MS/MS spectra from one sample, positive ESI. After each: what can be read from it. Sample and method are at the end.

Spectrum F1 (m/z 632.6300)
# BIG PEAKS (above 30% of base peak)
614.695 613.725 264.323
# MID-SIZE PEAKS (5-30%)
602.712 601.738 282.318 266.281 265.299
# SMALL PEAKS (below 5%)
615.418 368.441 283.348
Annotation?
Likely inorganic or metal-containing ion. A better scan would help confirm this. Elutes at 24.5 min.

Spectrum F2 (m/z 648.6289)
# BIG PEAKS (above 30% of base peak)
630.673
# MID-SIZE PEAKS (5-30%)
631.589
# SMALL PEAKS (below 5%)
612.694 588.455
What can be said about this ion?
Composition C42H82NO3+; not identified further. A better scan would help confirm this. Much of the strong signal is not assigned to this ion. Elutes at 24.5 min.

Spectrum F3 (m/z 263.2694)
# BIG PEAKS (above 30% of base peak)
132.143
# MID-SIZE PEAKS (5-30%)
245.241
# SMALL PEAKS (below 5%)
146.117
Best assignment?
Ion formula probably C14H35N2O2+. A better scan would help confirm this. Much of the strong signal is not assigned to this ion. Elutes at 25.0 min.

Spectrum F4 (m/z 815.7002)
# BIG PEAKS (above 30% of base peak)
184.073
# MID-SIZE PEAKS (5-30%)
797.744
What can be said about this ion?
Likely formula C47H95N2O6P ([M+H]+, ion C47H96N2O6P+). Likely class: Sphingolipids. Elutes at 24.7 min.

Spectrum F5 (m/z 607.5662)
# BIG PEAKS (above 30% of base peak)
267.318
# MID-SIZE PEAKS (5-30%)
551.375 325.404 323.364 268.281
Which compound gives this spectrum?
Composition C39H75O4+; not identified further. A better scan would help confirm this. Elutes at 25.0 min.

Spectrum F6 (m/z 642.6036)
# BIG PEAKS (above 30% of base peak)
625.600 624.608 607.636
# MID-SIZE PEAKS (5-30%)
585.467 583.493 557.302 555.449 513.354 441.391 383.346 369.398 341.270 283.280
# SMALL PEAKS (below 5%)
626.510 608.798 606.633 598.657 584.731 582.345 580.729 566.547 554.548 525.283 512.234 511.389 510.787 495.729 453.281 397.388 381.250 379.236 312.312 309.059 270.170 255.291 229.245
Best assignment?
Ion formula probably C39H80NO5+. Elutes at 25.1 min.

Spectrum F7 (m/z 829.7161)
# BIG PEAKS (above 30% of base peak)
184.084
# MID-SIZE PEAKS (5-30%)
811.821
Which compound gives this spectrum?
Ion formula probably C48H98N2O6P+. Elutes at 24.8 min.

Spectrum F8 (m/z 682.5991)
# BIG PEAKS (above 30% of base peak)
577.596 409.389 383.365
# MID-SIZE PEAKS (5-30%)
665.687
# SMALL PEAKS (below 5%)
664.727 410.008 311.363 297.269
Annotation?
Composition C41H80NO6+; not identified further. A better scan would help confirm this. Elutes at 24.8 min.

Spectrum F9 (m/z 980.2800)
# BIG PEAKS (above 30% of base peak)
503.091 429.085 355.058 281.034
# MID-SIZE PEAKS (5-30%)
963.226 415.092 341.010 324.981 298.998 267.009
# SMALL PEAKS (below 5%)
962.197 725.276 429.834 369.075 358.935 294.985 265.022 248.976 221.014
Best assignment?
Likely siloxane background ion. A better scan would help confirm this. Elutes at 24.7 min.

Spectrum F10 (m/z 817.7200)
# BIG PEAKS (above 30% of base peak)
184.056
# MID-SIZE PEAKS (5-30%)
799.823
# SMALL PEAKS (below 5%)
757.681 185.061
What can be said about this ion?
Ion formula probably C47H98N2O6P+. A better scan would help confirm this. Much of the strong signal is not assigned to this ion. Elutes at 24.7 min.

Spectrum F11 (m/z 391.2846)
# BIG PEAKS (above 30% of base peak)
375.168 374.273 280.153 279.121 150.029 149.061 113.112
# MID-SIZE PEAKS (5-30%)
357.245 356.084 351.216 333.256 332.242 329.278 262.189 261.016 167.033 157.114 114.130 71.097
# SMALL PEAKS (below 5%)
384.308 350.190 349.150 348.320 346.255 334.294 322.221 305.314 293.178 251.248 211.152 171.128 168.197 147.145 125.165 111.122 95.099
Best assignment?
Ion formula probably C24H39O4+. A better scan would help confirm this. Much of the strong signal is not assigned to this ion. Elutes at 25.0 min.

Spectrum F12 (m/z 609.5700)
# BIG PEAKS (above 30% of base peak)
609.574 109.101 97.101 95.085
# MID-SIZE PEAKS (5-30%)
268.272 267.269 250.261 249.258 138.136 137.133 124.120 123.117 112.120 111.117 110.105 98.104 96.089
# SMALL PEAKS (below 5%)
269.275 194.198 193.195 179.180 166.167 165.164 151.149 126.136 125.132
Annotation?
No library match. Tentative formulas, best first: C41H73N2O+ 0.14. Low-mass fragments fit 151.149 C11H19+, 137.133 C10H17+, 125.132 C9H17+, 123.117 C9H15+, 111.117 C8H15+, 109.101 C8H13+, 97.101 C7H13+, 95.085 C7H11+. Elutes at 25.1 min.

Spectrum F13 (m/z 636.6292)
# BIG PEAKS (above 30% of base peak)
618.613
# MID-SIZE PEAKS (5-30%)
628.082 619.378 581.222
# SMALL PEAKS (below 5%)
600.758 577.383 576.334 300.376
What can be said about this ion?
Ion formula probably C41H82NO3+. Elutes at 25.0 min.

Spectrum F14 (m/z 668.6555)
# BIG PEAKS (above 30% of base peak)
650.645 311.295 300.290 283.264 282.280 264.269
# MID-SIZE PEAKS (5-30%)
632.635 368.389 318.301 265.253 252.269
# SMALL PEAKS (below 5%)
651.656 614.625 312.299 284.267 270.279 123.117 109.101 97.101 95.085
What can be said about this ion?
Fragments: 650.645 C42H84NO3+, 311.295 C20H39O2+, 300.290 C18H38NO2+, 282.280 C18H36NO+. Probably Cer 42:0;O3, C42H85NO4, as [M+H]+. Elutes at 24.9 min.

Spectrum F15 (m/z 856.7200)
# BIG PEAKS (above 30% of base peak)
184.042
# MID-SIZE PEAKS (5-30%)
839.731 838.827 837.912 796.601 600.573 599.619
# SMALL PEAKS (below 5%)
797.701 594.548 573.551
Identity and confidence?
Ion formula probably C50H99NO7P+. A better scan would help confirm this. Elutes at 25.1 min.

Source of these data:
MS platform: LTQ Velos ETD
Method: LC-MS/MS lipidomics, positive mode
Run type: pooled QC
Dataset: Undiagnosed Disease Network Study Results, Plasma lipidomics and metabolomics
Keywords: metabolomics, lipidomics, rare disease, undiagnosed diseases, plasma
